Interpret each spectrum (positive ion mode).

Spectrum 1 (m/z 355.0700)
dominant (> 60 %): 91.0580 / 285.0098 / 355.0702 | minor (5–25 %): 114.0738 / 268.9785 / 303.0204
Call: Reads as siloxane background ion. RT 574 s.

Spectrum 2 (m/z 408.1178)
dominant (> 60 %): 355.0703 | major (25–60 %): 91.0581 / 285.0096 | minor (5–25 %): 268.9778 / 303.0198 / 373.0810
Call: Reads as siloxane background ion. RT 575 s.

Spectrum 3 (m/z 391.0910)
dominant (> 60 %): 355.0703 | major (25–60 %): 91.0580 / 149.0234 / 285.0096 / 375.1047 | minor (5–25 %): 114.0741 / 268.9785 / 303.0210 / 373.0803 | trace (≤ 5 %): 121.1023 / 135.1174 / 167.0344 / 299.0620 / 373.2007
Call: Reads as siloxane background ion. RT 575 s.

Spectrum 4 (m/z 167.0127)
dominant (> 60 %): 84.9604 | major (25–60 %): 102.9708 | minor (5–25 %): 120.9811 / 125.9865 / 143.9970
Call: Reads as inorganic or metal-containing ion. RT 579 s.

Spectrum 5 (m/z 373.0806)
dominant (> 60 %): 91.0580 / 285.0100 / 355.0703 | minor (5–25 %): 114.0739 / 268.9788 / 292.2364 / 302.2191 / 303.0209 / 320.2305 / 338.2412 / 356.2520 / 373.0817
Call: Reads as siloxane background ion. RT 581 s.

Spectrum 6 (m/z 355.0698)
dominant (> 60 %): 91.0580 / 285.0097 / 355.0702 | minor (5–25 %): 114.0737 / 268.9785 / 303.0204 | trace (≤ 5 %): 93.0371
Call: Reads as siloxane background ion. RT 587 s.

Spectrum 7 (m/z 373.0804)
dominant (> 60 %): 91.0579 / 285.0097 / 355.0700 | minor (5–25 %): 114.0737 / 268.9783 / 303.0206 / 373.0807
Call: Reads as siloxane background ion. RT 587 s.

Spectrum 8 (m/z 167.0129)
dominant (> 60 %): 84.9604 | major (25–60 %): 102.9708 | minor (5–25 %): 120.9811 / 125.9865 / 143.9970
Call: Reads as inorganic or metal-containing ion. RT 593 s.

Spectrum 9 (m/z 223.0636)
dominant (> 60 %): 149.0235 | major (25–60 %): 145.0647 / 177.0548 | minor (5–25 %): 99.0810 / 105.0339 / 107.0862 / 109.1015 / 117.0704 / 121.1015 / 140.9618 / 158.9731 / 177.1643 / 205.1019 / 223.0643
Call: Small ions: 117.0704 C9H9+, 107.0862 C8H11+, 99.0810 C6H11O+. RT 597 s.

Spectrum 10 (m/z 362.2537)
dominant (> 60 %): 111.0445 [C6H7O2+] / 129.0550 [C6H9O3+] / 161.0812 [C7H13O4+] / 321.2038 | major (25–60 %): 101.0604 [C5H9O2+] / 115.0758 [C6H11O2+] / 143.0702 [C7H11O3+] / 167.1433 [C11H19O+] | minor (5–25 %): 83.0498 [C5H7O+] / 107.0860 [C8H11+] / 147.0652 [C6H11O4+] / 149.1328 [C11H17+] / 299.2014 / 327.1971
Call: C18H36NO6+; most likely C18H32O6 as [M+NH4]+. No structure assigned. Likely class: Fatty Acyls. RT 600 s.

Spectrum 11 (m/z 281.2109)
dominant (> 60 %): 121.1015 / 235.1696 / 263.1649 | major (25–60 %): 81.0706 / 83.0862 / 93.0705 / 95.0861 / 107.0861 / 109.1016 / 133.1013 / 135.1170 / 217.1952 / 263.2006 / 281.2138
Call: Mass differences fit H2O to 263.2006, C2H6O to 235.1696, CH2O2 + H2O to 217.1952. Small ions: 135.1170 C10H15+, 133.1013 C10H13+, 121.1015 C9H13+, 109.1016 C8H13+, 107.0861 C8H11+, 95.0861 C7H11+, 93.0705 C7H9+, 83.0862 C6H11+, 81.0706 C6H9+. RT 602 s.

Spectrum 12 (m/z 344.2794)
dominant (> 60 %): 303.1548 / 309.2423 [C19H33O3+ loss of H2O + NH3] | major (25–60 %): 291.2318 [C19H31O2+ loss of 2 H2O + NH3] | minor (5–25 %): 81.0706 [C6H9+] / 93.0705 [C7H9+] / 95.0861 [C7H11+] / 107.0860 [C8H11+] / 109.1016 [C8H13+] / 121.1017 [C9H13+] / 135.1172 [C10H15+] / 149.1331 [C11H17+] / 191.0293 / 245.2269 [C18H29+ loss of CH9NO4] / 295.2269 [C18H31O3+ loss of CH7NO]
Call: Tentatively the lipid FA 19:2;O2 (C19H34O4, [M+NH4]+). RT 603 s.

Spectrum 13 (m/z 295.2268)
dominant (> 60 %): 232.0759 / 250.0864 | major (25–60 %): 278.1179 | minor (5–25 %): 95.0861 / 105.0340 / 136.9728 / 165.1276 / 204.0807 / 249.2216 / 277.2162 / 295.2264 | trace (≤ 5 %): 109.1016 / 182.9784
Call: Ion formula probably C18H31O3+. Some main peaks are unassigned, so the spectrum may be mixed. RT 604 s.

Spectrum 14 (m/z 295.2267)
dominant (> 60 %): 222.1209 / 277.2167 [C18H29O2+ loss of H2O] / 295.2261 [precursor] | major (25–60 %): 221.1173 / 249.2215 [C17H29O+ loss of CH2O2] | minor (5–25 %): 90.9773 / 95.0862 [C7H11+] / 109.1017 [C8H13+] / 121.1013 [C9H13+] / 135.1173 [C10H15+] / 149.1325 [C11H17+] / 166.0583 / 231.2111 [C17H27+ loss of CH2O2 + H2O] / 278.1841
Call: The ion is C18H31O3+. RT 612 s.

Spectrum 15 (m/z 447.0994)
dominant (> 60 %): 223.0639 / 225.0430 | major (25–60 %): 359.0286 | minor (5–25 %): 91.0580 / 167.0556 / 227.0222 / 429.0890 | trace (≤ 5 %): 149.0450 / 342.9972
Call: Reads as siloxane background ion. RT 613 s.

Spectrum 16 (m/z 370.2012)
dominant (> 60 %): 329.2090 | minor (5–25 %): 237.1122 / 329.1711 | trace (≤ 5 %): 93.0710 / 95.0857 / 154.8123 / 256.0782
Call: Ion formula probably C22H28NO4+. This scan alone may not settle the call. Some main peaks are unassigned, so the spectrum may be mixed. RT 620 s.

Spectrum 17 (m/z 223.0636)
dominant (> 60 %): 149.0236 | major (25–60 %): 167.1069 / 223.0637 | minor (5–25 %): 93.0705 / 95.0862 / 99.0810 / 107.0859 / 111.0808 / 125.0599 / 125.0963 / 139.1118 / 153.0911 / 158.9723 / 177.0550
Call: Small ions: 125.0963 C8H13O+, 111.0808 C7H11O+, 107.0859 C8H11+, 99.0810 C6H11O+, 95.0862 C7H11+, 93.0705 C7H9+. RT 623 s.

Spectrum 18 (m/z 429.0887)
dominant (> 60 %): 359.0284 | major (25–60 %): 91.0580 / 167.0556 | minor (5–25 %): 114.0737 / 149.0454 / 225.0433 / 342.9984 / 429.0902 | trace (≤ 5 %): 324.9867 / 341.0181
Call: Reads as siloxane background ion. RT 623 s.

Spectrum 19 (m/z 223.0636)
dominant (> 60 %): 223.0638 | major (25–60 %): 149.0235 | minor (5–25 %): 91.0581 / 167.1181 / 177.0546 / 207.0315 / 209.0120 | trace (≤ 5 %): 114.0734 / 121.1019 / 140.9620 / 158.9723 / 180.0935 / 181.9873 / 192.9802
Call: Not annotated. RT 629 s.

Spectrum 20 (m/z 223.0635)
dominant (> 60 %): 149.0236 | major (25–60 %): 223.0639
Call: Probably not a sample metabolite as such: calcium adduct ion, CaC10H15O3+. RT 644 s.

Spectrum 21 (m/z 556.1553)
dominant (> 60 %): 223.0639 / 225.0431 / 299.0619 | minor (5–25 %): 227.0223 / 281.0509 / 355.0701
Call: Reads as siloxane background ion. RT 644 s.

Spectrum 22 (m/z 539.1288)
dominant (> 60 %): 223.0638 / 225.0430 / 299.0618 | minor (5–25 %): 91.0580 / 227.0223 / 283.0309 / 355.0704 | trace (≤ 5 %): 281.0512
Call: Reads as siloxane background ion. RT 646 s.

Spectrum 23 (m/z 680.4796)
dominant (> 60 %): 495.2658 [C30H40O4P+] | major (25–60 %): 383.1407 [C22H24O4P+] / 439.2035 [C26H32O4P+] / 551.3289 [C34H48O4P+] / 607.3909 [C38H56O4P+ loss of C4H11N] / 663.4540 [C42H64O4P+ loss of NH3] | minor (5–25 %): 327.0775
Call: Likely Tris(2,4-di-tert-butylphenyl)phosphate, CC(C)(C)c1ccc(OP(=O)(Oc2ccc(C(C)(C)C)cc2C(C)(C)C)Oc2ccc(C(C)(C)C)cc2C(C)(C)C)c(C(C)(C)C)c1 (C42H63O4P, [M+NH4]+). Likely class: Organic phosphoric acids and derivatives. RT 650 s.
Structure candidates for C42H63O4P [M+NH4]+, most likely first: 0.84 Tris(2,4-di-tert-butylphenyl)phosphate, CC(C)(C)c1ccc(OP(=O)(Oc2ccc(C(C)(C)C)cc2C(C)(C)C)Oc2ccc(C(C)(C)C)cc2C(C)(C)C)c(C(C)(C)C)c1; 0.16 none of these

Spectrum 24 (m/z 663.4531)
dominant (> 60 %): 439.2036 [C26H32O4P+] / 495.2662 [C30H40O4P+] | major (25–60 %): 327.0781 [C18H16O4P+] / 383.1409 [C22H24O4P+] / 551.3287 [C34H48O4P+] / 607.3918 [C38H56O4P+ loss of C4H8] | minor (5–25 %): 663.4569 [precursor]
Call: [M+H]+ of C42H63O4P; best candidate, uncertain: Tris(2,4-di-tert-butylphenyl)phosphate, CC(C)(C)c1ccc(OP(=O)(Oc2ccc(C(C)(C)C)cc2C(C)(C)C)Oc2ccc(C(C)(C)C)cc2C(C)(C)C)c(C(C)(C)C)c1. Likely class: Organic phosphoric acids and derivatives. RT 651 s.
Structure candidates for C42H63O4P [M+H]+, most likely first: 0.68 Tris(2,4-di-tert-butylphenyl)phosphate, CC(C)(C)c1ccc(OP(=O)(Oc2ccc(C(C)(C)C)cc2C(C)(C)C)Oc2ccc(C(C)(C)C)cc2C(C)(C)C)c(C(C)(C)C)c1; 0.04 tris(3,5-ditert-butylphenyl) phosphate, CC(C)(C)c1cc(OP(=O)(Oc2cc(C(C)(C)C)cc(C(C)(C)C)c2)Oc2cc(C(C)(C)C)cc(C(C)(C)C)c2)cc(C(C)(C)C)c1; 0.28 none of these

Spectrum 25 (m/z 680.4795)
dominant (> 60 %): 495.2659 [C30H40O4P+] | major (25–60 %): 383.1408 [C22H24O4P+] / 439.2033 [C26H32O4P+] / 551.3286 [C34H48O4P+] / 607.3911 [C38H56O4P+ loss of C4H11N] / 663.4537 [C42H64O4P+ loss of NH3] | minor (5–25 %): 327.0779 [C18H16O4P+]
Call: Likely Tris(2,4-di-tert-butylphenyl)phosphate, CC(C)(C)c1ccc(OP(=O)(Oc2ccc(C(C)(C)C)cc2C(C)(C)C)Oc2ccc(C(C)(C)C)cc2C(C)(C)C)c(C(C)(C)C)c1 (C42H63O4P, [M+NH4]+). Likely class: Organic phosphoric acids and derivatives. RT 656 s.
Structure candidates for C42H63O4P [M+NH4]+, most likely first: 0.84 Tris(2,4-di-tert-butylphenyl)phosphate, CC(C)(C)c1ccc(OP(=O)(Oc2ccc(C(C)(C)C)cc2C(C)(C)C)Oc2ccc(C(C)(C)C)cc2C(C)(C)C)c(C(C)(C)C)c1; 0.16 none of these

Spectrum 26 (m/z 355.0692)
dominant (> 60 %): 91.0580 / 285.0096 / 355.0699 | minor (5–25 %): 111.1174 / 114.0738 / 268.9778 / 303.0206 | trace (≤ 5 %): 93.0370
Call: Reads as siloxane background ion. RT 657 s.

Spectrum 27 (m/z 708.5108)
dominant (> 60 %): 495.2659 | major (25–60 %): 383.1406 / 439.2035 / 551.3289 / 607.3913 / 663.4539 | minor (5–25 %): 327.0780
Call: Mass differences fit C2H7N to 663.4539. Formula candidates: C46H66N3O3+, score 0.11. RT 658 s.

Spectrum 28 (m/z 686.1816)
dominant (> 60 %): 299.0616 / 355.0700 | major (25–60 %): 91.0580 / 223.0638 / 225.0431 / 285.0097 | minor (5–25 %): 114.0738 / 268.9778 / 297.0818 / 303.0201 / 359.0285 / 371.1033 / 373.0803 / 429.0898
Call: Reads as siloxane background ion. RT 667 s.

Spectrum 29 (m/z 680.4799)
dominant (> 60 %): 495.2659 [C30H40O4P+] | major (25–60 %): 383.1407 [C22H24O4P+] / 439.2036 [C26H32O4P+] / 551.3287 [C34H48O4P+] / 607.3914 [C38H56O4P+ loss of C4H11N] | minor (5–25 %): 327.0775 / 663.4533 [C42H64O4P+ loss of NH3]
Call: Likely Tris(2,4-di-tert-butylphenyl)phosphate, CC(C)(C)c1ccc(OP(=O)(Oc2ccc(C(C)(C)C)cc2C(C)(C)C)Oc2ccc(C(C)(C)C)cc2C(C)(C)C)c(C(C)(C)C)c1 (C42H63O4P, [M+NH4]+). Likely class: Organic phosphoric acids and derivatives. RT 668 s.
Structure candidates for C42H63O4P [M+NH4]+, most likely first: 0.84 Tris(2,4-di-tert-butylphenyl)phosphate, CC(C)(C)c1ccc(OP(=O)(Oc2ccc(C(C)(C)C)cc2C(C)(C)C)Oc2ccc(C(C)(C)C)cc2C(C)(C)C)c(C(C)(C)C)c1; 0.16 none of these

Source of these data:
Source given for the study: environmental samples
Instrument: Q Exactive
Sample metadata: method: acidic mobile phase; setting: surface seawater, pier; material: seawater dissolved organic matter
Study: 2D-DOM I
